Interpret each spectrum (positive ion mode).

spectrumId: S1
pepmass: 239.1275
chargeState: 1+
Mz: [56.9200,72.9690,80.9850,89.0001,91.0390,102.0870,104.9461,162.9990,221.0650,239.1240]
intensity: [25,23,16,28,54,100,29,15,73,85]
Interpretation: No annotation. Retention time: 53.2 min.

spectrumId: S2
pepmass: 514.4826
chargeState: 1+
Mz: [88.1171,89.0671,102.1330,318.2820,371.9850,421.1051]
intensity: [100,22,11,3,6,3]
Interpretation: Tentative composition C31H64NO4+. A better scan would help confirm this. Much of the strong signal is not assigned to this ion. Retention time: 53.1 min.

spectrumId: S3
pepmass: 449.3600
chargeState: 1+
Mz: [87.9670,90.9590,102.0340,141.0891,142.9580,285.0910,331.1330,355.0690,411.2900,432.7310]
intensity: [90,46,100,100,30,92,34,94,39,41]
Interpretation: Ion formula C26H50NaO4+; adduct and structure open. Another ion of the same compound would help confirm this. Much of the strong signal is not assigned to this ion. Retention time: 53.1 min.

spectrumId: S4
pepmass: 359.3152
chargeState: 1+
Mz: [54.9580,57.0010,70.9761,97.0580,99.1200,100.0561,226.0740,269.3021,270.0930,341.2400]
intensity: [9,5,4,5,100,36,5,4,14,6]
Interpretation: Tentative composition C21H43O4+. A better scan would help confirm this. Much of the strong signal is not assigned to this ion. Retention time: 53.1 min.

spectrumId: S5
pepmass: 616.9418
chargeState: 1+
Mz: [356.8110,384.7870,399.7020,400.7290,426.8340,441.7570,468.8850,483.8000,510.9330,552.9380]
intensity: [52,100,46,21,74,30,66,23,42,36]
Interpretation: Likely inorganic or metal-containing ion. Retention time: 53.1 min.

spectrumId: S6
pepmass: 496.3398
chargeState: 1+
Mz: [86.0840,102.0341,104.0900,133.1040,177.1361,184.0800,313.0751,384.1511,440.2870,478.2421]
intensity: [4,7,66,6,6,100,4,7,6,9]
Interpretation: Tentative composition C24H51NO7P+. Retention time: 53.2 min.

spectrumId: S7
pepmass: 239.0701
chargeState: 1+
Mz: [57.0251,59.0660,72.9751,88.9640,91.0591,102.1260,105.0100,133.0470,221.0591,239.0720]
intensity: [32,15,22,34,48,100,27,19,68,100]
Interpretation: Neutral losses: H2O to 221.0591. Retention time: 53.2 min.

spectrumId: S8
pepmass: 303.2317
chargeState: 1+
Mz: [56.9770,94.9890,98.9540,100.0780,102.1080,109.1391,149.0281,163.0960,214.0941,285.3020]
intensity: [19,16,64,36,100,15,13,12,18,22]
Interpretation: Tentative composition C20H31O2+. Much of the strong signal is not assigned to this ion. Retention time: 53.2 min.

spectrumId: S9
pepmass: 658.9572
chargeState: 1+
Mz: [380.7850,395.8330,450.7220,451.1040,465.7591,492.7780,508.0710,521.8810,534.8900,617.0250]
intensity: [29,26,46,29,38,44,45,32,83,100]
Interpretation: Likely inorganic or metal-containing ion. Retention time: 53.1 min.

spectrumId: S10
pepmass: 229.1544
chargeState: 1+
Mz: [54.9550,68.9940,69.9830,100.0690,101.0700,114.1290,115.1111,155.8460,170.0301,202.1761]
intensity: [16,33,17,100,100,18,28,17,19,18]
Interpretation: Tentative composition C11H21N2O3+. A better scan would help confirm this. Much of the strong signal is not assigned to this ion. Retention time: 53.2 min.

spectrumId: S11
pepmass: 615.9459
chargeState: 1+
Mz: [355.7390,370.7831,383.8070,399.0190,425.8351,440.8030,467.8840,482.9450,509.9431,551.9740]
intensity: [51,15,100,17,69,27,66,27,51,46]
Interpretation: Likely inorganic or metal-containing ion. Retention time: 53.2 min.

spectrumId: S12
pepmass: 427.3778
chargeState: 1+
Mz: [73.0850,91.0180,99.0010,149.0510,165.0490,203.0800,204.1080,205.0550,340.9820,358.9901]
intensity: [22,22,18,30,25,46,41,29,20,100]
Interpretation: Tentative composition C26H51O4+. Much of the strong signal is not assigned to this ion. Retention time: 53.1 min.

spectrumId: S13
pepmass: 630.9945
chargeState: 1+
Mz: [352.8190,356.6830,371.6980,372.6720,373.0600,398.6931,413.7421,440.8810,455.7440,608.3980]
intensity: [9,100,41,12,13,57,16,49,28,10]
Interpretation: Likely inorganic or metal-containing ion. Retention time: 53.1 min.

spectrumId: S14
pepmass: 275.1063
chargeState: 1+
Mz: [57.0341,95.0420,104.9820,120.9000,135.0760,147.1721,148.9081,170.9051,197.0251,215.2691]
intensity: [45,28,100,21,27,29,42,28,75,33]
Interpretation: Neutral losses: C6H12O6 to 95.0420. Retention time: 53.1 min.

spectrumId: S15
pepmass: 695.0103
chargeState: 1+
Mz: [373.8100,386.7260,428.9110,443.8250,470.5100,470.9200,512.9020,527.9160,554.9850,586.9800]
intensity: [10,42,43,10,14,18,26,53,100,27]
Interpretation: Likely inorganic or metal-containing ion. Retention time: 53.1 min.

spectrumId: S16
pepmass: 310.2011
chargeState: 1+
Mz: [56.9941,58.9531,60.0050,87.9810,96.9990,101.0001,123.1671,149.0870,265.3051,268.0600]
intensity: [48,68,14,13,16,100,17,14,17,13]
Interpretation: Tentative composition C17H28NO4+. A better scan would help confirm this. Much of the strong signal is not assigned to this ion. Retention time: 53.2 min.

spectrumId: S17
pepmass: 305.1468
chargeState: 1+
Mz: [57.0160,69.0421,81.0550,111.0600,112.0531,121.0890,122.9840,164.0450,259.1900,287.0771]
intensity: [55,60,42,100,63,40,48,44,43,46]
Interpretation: Tentative composition C14H22N2NaO4+. Another ion of the same compound would help confirm this. Much of the strong signal is not assigned to this ion. Retention time: 53.2 min.

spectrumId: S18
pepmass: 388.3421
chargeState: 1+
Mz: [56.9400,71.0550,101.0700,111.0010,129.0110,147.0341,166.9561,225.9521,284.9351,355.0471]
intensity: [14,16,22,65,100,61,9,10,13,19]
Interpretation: Tentative composition C22H46NO4+. Much of the strong signal is not assigned to this ion. Retention time: 53.1 min.

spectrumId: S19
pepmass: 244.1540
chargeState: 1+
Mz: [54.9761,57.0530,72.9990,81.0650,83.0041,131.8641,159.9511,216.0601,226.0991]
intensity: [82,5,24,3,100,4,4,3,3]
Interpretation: Ion formula C12H22NO4+; adduct and structure open. A better scan would help confirm this. Much of the strong signal is not assigned to this ion. Retention time: 53.2 min.

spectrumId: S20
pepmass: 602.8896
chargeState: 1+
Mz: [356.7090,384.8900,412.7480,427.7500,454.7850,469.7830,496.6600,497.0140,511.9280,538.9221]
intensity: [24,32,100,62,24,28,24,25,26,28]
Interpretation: Likely inorganic or metal-containing ion. Retention time: 53.2 min.

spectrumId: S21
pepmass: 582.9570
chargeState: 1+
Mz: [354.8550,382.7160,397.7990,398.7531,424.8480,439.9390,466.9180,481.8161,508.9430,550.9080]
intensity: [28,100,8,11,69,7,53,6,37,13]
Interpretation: Likely inorganic or metal-containing ion. Retention time: 53.2 min.

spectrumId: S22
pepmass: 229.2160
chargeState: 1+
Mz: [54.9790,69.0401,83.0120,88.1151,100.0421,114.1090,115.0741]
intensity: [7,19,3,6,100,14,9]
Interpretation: Tentative composition C14H29O2+. A better scan would help confirm this. Much of the strong signal is not assigned to this ion. Retention time: 53.1 min.

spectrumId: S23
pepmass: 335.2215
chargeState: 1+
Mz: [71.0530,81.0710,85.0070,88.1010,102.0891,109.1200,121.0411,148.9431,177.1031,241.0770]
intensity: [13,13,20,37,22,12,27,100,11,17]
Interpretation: Tentative composition C20H31O4+. Retention time: 53.2 min.

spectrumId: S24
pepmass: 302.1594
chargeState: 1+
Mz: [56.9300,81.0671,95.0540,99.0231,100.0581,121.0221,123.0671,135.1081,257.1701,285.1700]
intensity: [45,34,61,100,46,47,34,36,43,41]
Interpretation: Ion formula C14H24NO6+; adduct and structure open. A better scan would help confirm this. Much of the strong signal is not assigned to this ion. Retention time: 53.2 min.

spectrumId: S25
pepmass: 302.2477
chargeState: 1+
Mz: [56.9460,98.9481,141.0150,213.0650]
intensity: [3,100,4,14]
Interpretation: Tentative composition C20H32NO+. Much of the strong signal is not assigned to this ion. Retention time: 53.2 min.

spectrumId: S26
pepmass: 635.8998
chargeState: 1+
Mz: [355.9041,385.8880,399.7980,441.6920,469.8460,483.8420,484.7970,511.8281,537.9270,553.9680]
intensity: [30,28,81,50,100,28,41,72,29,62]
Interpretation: Likely inorganic or metal-containing ion. Retention time: 53.1 min.

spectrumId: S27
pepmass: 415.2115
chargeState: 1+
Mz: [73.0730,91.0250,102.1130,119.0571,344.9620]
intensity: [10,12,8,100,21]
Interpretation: Tentative composition C24H31O6+. A better scan would help confirm this. Much of the strong signal is not assigned to this ion. Retention time: 53.2 min.

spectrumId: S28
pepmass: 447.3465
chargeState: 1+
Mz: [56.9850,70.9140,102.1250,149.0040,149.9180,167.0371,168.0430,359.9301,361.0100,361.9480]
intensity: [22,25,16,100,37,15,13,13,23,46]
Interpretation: Tentative composition C28H47O4+. Much of the strong signal is not assigned to this ion. Retention time: 53.2 min.

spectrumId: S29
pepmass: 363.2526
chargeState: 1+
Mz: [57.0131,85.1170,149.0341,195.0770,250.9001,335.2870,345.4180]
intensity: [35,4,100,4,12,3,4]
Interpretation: Tentative composition C22H35O4+. A better scan would help confirm this. Much of the strong signal is not assigned to this ion. Retention time: 53.1 min.

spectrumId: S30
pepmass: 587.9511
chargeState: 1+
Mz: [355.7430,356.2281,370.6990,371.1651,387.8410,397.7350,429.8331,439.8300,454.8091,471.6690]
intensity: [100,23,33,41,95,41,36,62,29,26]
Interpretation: Likely inorganic or metal-containing ion. Retention time: 53.2 min.

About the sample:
Species: Homo sapiens
MS platform: Orbitrap Eclipse
Method: MS/MS in quadrupole linear ion trap
Material: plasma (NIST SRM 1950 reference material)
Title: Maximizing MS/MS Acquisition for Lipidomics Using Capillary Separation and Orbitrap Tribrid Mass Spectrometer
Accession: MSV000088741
